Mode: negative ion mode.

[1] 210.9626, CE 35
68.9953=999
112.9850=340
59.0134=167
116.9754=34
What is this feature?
Neutral losses: H3PO4 to 112.9850. Small ions: 59.0134 C2H3O2-. Elutes at 415 s.

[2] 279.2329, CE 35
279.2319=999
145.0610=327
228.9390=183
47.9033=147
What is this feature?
The ion is C18H31O2-. Elutes at 415 s.

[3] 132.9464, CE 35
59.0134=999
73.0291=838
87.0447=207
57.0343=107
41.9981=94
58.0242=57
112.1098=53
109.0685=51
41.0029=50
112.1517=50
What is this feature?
No confident match or formula. Elutes at 415 s.

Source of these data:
Source: Homo sapiens
MS platform: Thermo Orbitrap Fusion Lumos Tribrid
Sample: material: bone marrow serum; clinical group: leukemia, short-term responder to CD19 CAR T therapy; time: day 28 after CAR T infusion; method: HILIC negative; treatment: CD19 CAR T cell therapy; outcome: Short term responders
Data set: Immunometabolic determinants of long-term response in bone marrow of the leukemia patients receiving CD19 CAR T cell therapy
